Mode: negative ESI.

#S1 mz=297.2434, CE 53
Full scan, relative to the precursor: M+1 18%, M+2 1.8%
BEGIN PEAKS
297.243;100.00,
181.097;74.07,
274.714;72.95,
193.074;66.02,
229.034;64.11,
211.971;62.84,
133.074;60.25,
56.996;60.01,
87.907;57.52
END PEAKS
Best ion formula, uncertain: C18H33O3-. Some main peaks are unassigned, so the spectrum may be mixed. Elutes at 1.2 min.

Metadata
Species: Rattus norvegicus
Mass spectrometer: Thermo Q Exactive Orbitrap
Time: 3 weeks treatment
Treatment: vehicle (saline)
Health: control (group housed)
Material: serum
Sample metadata: chromatography: HILIC; SeQuant ZIC-HILIC (150 x 2.1mm,5um); group: Control
Project: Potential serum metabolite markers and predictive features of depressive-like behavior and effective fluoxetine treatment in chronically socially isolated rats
